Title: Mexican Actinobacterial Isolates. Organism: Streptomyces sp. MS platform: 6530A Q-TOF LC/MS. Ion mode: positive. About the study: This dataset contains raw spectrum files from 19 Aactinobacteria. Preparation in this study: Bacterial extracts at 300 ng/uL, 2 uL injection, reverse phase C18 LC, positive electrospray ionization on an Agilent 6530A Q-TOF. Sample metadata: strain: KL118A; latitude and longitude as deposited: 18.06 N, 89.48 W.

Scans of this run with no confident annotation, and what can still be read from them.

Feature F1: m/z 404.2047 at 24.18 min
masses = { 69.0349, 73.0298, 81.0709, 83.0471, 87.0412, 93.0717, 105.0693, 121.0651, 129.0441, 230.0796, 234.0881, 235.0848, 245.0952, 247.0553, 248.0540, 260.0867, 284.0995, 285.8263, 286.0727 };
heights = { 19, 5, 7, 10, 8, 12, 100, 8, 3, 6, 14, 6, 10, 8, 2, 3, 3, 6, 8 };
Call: Likely formula C22H26O6 ([M+NH4]+, ion C22H30NO6+). This scan alone may not settle the call. Estimated probability 0.79.
Annotated peaks: 69.0349: C4H5O+; 73.0298: C3H5O2+; 81.0709: C6H9+; 83.0471: C5H7O+; 105.0693: C8H9+; 121.0651: C8H9O+; 230.0796: C13H12NO3+ (loss of C9H18O3)
Candidates for C22H26O6 [M+NH4]+, with the chance of each: Cc1ccc(C2OC3COC(c4ccc(C)cc4)OC3C(C(O)CO)O2)cc1 0.28; Cc1ccc(C2OCC(C3OC(c4ccc(C)cc4)OC3C(O)CO)O2)cc1 0.09; Cc1ccc(C2OCC(C(O)C(O)C3COC(c4ccc(C)cc4)O3)O2)cc1 0.08; Cc1ccc(COC2OC3COC(c4ccc(C)cc4)OC3C(O)C2O)cc1 0.06; CC1(c2ccccc2)OC2COC(C)(c3ccccc3)OC2C(C(O)CO)O1 0.04; something else 0.45

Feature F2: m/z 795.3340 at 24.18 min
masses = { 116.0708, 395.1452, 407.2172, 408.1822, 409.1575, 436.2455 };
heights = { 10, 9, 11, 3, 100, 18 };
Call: Best ion formula, uncertain: C44H52NaO12+. This ion alone may not settle the call. Estimated probability 0.57.

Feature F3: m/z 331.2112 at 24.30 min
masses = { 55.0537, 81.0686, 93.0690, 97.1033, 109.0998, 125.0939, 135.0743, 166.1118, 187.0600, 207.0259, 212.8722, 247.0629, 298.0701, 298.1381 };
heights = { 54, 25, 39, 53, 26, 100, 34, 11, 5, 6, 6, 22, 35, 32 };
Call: Best ion formula, uncertain: C17H31O6+. This ion alone may not settle the call. Much of the strong signal is not assigned to this ion.

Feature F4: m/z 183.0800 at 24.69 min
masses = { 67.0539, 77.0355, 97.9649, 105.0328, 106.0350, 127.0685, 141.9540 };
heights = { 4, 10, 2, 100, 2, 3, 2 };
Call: Likely Benzophenone, O=C(c1ccccc1)c1ccccc1 (C13H10O, [M+H]+). Estimated probability 0.86.
Annotated peaks: 67.0539: C5H7+ (loss of C8H4O); 105.0328: C7H5O+ benzoyl
Candidates for C13H10O [M+H]+, with the chance of each: Benzophenone, O=C(c1ccccc1)c1ccccc1 0.86; something else 0.14

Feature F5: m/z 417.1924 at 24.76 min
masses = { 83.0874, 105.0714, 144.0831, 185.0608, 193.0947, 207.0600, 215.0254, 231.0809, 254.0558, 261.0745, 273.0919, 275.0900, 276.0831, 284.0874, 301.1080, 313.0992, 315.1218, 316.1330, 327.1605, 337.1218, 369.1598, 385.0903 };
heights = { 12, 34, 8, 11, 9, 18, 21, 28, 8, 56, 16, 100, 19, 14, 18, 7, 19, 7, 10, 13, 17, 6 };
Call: Ranked ion formulas (unconfirmed): C24H25N4O3+ (score 0.11, explains 88%).

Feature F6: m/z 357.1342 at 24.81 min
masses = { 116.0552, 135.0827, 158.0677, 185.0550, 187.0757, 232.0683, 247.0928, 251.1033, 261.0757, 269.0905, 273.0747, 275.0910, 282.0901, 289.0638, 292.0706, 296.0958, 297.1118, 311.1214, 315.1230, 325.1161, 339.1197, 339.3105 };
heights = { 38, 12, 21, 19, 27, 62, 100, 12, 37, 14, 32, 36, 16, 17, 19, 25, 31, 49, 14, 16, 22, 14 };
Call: Precursor loses C2H2O to 315.1230, C2H4O2 to 297.1118.

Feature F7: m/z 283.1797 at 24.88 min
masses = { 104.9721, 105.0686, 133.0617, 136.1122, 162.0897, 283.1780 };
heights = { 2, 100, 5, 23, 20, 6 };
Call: Ranked ion formulas (unconfirmed): C18H23N2O+ (score 0.82, explains 75%). If right, neutral C18H22N2O, [M+H]+. Under C18H23N2O+: assigned ions: 162.0897 C10H12NO+, 136.1122 C9H14N+, 105.0686 C8H9+.

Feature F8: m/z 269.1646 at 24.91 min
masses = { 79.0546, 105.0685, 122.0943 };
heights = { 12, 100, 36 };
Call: [M+H]+ of C17H20N2O; a weak lead is 1,3-Diphenethylurea, O=C(NCCc1ccccc1)NCCc1ccccc1 or something close to it. Estimated probability 0.57.
Annotated peaks: 79.0546: C6H7+ (loss of C11H14N2O); 105.0685: C8H9+ (loss of C9H12N2O); 122.0943: C8H12N+ (loss of C9H9NO)
Candidates for C17H20N2O [M+H]+, with the chance of each: 1,3-Diphenethylurea, O=C(NCCc1ccccc1)NCCc1ccccc1 0.27; something else 0.73

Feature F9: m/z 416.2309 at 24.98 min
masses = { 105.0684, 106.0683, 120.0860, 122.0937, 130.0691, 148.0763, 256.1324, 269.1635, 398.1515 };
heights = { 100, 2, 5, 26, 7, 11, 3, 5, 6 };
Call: Best ion formula, uncertain: C26H30N3O2+. This scan alone may not settle the call. Estimated probability 0.71.
Annotated peaks: 105.0684: C8H9+; 122.0937: C3H12N3O2+; 148.0763: C9H10NO+; 269.1635: C17H21N2O+ (loss of C9H9NO)
Candidates for C26H29N3O2 [M+H]+, with the chance of each: Molleurea A, O=C(NCCc1ccccc1)NCCc1ccccc1C(=O)NCCc1ccccc1 0.27; something else 0.73

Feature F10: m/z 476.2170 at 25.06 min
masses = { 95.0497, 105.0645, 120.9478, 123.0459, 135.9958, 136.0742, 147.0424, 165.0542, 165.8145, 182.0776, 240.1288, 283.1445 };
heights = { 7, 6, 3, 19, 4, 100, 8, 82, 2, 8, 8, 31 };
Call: [M+H]+ of C27H29N3O5; a weak lead is Phe-Phe-Tyr, NC(Cc1ccccc1)C(=O)NC(Cc1ccccc1)C(=O)NC(Cc1ccc(O)cc1)C(=O)O or something close to it. Estimated probability 0.52.
Annotated peaks: 95.0497: C6H7O+; 105.0645: C3H9N2O2+; 136.0742: C8H10NO+; 165.0542: C9H9O3+; 182.0776: C4H12N3O5+
Candidates for C27H29N3O5 [M+H]+, with the chance of each: Phe-Phe-Tyr, NC(Cc1ccccc1)C(=O)NC(Cc1ccccc1)C(=O)NC(Cc1ccc(O)cc1)C(=O)O 0.37; Tyr-Phe-Phe, NC(Cc1ccc(O)cc1)C(=O)NC(Cc1ccccc1)C(=O)NC(Cc1ccccc1)C(=O)O 0.13; something else 0.50

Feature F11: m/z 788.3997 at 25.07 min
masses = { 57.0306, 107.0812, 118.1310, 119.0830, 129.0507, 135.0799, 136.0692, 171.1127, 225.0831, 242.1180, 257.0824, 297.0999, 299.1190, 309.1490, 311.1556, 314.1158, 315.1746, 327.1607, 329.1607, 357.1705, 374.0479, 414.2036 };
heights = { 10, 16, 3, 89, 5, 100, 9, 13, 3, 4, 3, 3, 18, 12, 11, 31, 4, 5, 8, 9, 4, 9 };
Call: Best ion formula, uncertain: C46H54N5O7+. Estimated probability 0.58.
Annotated peaks: 107.0812: C3H11N2O2+; 119.0830: C4H11N2O2+; 135.0799: C9H11O+; 171.1127: C8H15N2O2+; 242.1180: C15H16NO2+; 299.1190: C20H15N2O+; 309.1490: C20H21O3+; 315.1746: C23H23O+
Candidates for C46H53N5O7 [M+H]+, with the chance of each: CN(CCNCC(O)c1ccc(O)c2[nH]c(=O)ccc12)C(=O)CCOCCc1ccc(CN2CC3CC(OC(=O)Nc4ccccc4-c4ccccc4)CC3C2)cc1 0.38; CN(CCNCC(O)c1ccc(O)c2[nH]c(=O)ccc12)C(=O)CCOCCc1cccc(CN2CC3CC(OC(=O)Nc4ccccc4-c4ccccc4)CC3C2)c1 0.06; something else 0.56

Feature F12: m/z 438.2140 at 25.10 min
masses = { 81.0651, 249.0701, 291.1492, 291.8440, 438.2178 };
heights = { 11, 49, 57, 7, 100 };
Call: Best ion formula, uncertain: C26H29N3NaO2+. This ion alone may not settle the call.

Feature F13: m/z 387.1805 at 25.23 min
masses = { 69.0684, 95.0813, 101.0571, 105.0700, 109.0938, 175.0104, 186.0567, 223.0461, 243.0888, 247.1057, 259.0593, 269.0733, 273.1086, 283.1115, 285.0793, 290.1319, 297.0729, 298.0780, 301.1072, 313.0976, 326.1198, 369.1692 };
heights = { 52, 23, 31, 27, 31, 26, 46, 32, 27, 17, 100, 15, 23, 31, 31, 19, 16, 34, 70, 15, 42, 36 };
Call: Best ion formula, uncertain: C22H27O6+. The call may need more than this one scan. Much of the strong signal is not assigned to this ion.

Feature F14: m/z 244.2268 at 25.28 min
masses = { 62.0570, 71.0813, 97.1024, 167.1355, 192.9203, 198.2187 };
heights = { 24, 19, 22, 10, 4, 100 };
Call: Best ion formula, uncertain: C14H30NO2+.

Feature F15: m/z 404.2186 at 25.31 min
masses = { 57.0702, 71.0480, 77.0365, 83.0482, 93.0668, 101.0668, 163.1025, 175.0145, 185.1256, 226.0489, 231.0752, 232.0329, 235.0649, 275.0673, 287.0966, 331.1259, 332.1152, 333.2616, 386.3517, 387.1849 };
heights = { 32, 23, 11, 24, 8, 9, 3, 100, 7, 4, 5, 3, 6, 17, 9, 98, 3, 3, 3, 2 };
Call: Best ion formula, uncertain: C21H30N3O5+. This scan alone may not settle the call. Estimated probability 0.69.
Annotated peaks: 57.0702: C4H9+; 71.0480: C4H7O+; 83.0482: C5H7O+; 93.0668: C2H9N2O2+; 231.0752: C12H11N2O3+ (loss of C9H19NO2); 275.0673: C13H11N2O5+ (loss of C8H19N); 331.1259: C17H19N2O5+ (loss of C4H11N)

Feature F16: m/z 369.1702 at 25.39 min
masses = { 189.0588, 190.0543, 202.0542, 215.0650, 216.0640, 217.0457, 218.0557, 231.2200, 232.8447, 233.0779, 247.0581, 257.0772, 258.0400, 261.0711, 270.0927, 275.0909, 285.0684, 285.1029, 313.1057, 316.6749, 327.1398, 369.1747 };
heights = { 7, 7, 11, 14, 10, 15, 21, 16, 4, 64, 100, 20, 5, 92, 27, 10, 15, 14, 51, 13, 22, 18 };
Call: Best ion formula, uncertain: C22H25O5+. Much of the strong signal is not assigned to this ion.

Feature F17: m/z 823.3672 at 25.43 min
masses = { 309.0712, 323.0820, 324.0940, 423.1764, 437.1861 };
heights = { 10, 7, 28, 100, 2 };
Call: Tentatively Schisandrin B, COc1cc2c(c(OC)c1OC)-c1c(cc3c(c1OC)OCO3)CC(C)C(C)C2 (C23H28O6, [2M+Na]+). This ion alone may not settle the call. Estimated probability 0.56.

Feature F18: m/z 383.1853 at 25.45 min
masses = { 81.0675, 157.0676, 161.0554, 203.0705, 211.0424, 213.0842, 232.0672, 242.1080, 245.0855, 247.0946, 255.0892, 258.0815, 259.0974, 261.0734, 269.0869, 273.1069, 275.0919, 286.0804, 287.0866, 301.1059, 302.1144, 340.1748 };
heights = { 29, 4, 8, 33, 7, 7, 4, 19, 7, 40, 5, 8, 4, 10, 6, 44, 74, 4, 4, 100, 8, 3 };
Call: Best ion formula, uncertain: C23H27O5+. This ion alone may not settle the call. Estimated probability 0.82.
Annotated peaks: 203.0705: C12H11O3+ (loss of C11H16O2); 247.0946: C14H15O4+ (loss of C9H12O); 261.0734: C14H13O5+ (loss of C9H14); 275.0919: C15H15O5+ (loss of C8H12); 301.1059: C17H17O5+ (loss of C6H10)

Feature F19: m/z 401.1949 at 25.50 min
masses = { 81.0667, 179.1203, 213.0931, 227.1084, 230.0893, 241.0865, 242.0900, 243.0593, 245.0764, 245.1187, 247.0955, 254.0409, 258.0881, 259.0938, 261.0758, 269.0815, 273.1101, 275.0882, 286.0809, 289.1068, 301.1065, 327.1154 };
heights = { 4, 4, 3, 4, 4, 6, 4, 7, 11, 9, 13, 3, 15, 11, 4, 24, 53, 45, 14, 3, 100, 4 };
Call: Tentatively Schisandrin B, COc1cc2c(c(OC)c1OC)-c1c(cc3c(c1OC)OCO3)CC(C)C(C)C2 (C23H28O6, [M+H]+). Estimated probability 0.61.
Annotated peaks: 227.1084: C15H15O2+ (loss of C8H14O4); 241.0865: C15H13O3+ (loss of C8H16O3); 245.1187: C15H17O3+ (loss of C8H12O3); 247.0955: C14H15O4+ (loss of C9H14O2); 259.0938: C15H15O4+ (loss of C8H14O2); 269.0815: C16H13O4+ (loss of C7H16O2); 273.1101: C16H17O4+ (loss of C7H12O2); 275.0882: C15H15O5+ (loss of C8H14O); 301.1065: C17H17O5+ (loss of C6H12O)
Candidates for C23H28O6 [M+H]+, with the chance of each: Schisandrin B, COc1cc2c(c(OC)c1OC)-c1c(cc3c(c1OC)OCO3)CC(C)C(C)C2 0.61; COc1cc2c(c(OC)c1OC)-c1c(cc(OC)c3c1OCO3)CC(C)C(C)C2 0.17; something else 0.22

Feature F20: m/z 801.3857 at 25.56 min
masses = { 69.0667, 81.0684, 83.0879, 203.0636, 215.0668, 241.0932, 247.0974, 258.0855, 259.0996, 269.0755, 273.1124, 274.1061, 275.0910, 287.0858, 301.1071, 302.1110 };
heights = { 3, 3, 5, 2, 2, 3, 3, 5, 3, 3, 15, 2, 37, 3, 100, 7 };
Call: [2M+H]+ of C23H28O6; probably Schisandrin B, COc1cc2c(c(OC)c1OC)-c1c(cc3c(c1OC)OCO3)CC(C)C(C)C2 or a near isomer. This ion alone may not settle the call. Estimated probability 0.70.
Annotated peaks: 273.1124: C16H17O4+; 275.0910: C15H15O5+; 301.1071: C17H17O5+

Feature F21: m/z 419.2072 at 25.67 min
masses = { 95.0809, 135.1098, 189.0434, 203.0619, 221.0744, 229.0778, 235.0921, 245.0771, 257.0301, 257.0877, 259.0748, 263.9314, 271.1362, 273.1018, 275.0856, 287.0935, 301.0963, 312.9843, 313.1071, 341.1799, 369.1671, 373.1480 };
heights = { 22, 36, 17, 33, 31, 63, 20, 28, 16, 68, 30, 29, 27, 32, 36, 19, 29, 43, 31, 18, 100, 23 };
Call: Unassigned.

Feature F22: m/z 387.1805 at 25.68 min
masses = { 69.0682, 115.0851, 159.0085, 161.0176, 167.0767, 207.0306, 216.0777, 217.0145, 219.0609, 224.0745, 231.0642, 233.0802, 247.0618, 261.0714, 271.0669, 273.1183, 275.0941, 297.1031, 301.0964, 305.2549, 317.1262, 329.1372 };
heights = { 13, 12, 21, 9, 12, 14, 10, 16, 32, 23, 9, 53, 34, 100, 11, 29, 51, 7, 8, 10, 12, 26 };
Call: The ion is C22H27O6+. Much of the strong signal is not assigned to this ion.
